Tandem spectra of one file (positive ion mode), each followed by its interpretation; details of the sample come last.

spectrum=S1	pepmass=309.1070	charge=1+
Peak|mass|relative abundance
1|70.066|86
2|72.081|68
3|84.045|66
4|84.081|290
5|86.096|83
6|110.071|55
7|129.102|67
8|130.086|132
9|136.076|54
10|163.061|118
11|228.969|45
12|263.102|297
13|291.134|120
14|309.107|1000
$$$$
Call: Losses from the precursor: CH2O2 to 263.102. Small ions: 130.086 C6H12NO2+, 129.102 C6H13N2O+, 110.071 C5H8N3+, 86.096 C5H12N+, 84.081 C5H10N+, 84.045 C4H6NO+, 72.081 C4H10N+, 70.066 C4H8N+. Commonly read as 110.071 (histidine immonium), 86.096 (leucine or isoleucine immonium), 84.081 (lysine or pipecolate immonium), though other structures fit. Retention 0.4 min.

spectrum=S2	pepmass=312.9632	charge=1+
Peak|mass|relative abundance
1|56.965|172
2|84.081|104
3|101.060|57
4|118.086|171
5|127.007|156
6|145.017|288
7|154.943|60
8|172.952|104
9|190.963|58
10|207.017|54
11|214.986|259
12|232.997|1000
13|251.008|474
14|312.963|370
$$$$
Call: Losses from the precursor: HPO3 to 232.997, H3PO4 to 214.986. Small ions: 101.060 C5H9O2+, 84.081 C5H10N+. Retention 0.4 min.

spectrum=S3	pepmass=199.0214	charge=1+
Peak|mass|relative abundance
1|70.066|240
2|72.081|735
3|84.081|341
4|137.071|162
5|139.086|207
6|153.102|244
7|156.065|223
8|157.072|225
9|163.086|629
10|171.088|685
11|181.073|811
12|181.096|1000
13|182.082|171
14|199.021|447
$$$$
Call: Not annotated. Retention 0.4 min.

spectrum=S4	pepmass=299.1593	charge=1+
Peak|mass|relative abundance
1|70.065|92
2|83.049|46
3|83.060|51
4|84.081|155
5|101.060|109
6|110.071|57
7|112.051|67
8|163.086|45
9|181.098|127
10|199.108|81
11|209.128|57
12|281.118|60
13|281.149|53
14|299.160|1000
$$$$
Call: Best ion formula, uncertain: C14H23N2O5+. This scan alone may not settle the call. Retention 0.4 min.
Assigned peaks: 299.160: precursor; 281.149: C14H21N2O4+; 209.128: C11H17N2O2+; 199.108: C9H15N2O3+; 181.098: C9H13N2O2+; 163.086: C9H11N2O+; 101.060: C5H9O2+; 84.081: C5H10N+; 83.060: C4H7N2+; 83.049: C5H7O+; 70.065: C4H8N+

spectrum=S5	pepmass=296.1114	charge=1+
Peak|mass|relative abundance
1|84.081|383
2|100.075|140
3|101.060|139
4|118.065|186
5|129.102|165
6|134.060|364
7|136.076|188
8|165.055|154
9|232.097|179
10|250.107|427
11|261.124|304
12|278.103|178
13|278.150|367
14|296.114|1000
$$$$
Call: Losses from the precursor: CH2O2 to 250.107, CH2O2 + H2O to 232.097. Small ions: 136.076 C8H10NO+, 129.102 C6H13N2O+, 118.065 C8H8N+, 101.060 C5H9O2+, 100.075 C5H10NO+, 84.081 C5H10N+. Commonly read as 136.076 (tyrosine immonium), 84.081 (lysine or pipecolate immonium), though other structures fit. Retention 0.4 min.

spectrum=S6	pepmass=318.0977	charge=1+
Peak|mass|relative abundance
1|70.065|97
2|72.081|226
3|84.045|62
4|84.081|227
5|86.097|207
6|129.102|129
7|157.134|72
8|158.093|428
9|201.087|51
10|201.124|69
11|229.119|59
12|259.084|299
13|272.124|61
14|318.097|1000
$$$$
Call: Small ions: 158.093 C6H12N3O2+, 157.134 C8H17N2O+, 129.102 C6H13N2O+, 86.097 C5H12N+, 84.081 C5H10N+, 84.045 C4H6NO+, 72.081 C4H10N+, 70.065 C4H8N+. Commonly read as 86.097 (leucine or isoleucine immonium), 84.081 (lysine or pipecolate immonium), 70.065 (proline immonium), though other structures fit. Retention 0.4 min.

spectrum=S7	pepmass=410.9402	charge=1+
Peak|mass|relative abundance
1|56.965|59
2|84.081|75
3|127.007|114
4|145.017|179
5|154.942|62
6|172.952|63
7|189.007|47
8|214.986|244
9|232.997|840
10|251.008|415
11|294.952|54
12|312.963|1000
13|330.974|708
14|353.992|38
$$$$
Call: Losses from the precursor: HPO3 to 330.974, H3PO4 to 312.963. Small ions: 84.081 C5H10N+. Retention 0.4 min.

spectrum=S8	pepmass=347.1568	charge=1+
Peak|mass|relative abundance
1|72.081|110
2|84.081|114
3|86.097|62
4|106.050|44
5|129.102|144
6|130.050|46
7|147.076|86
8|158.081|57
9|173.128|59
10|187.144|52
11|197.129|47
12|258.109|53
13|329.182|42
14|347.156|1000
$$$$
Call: Small ions: 173.128 C8H17N2O2+, 158.081 C7H12NO3+, 147.076 C5H11N2O3+, 130.050 C5H8NO3+, 129.102 C6H13N2O+, 106.050 C3H8NO3+, 86.097 C5H12N+, 84.081 C5H10N+, 72.081 C4H10N+. Commonly read as 86.097 (leucine or isoleucine immonium), 84.081 (lysine or pipecolate immonium), though other structures fit. Formula candidates: C13H23N4O7+ 0.49. Retention 0.4 min.

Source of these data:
Source: Homo sapiens
Instrument: Q Exactive
Material: feces
Time: 14 days before diet
Treatment: Rox diet
Clinical group: rheumatoid arthritis
Project: Pilot Data - Human Rheumatoid arthritis
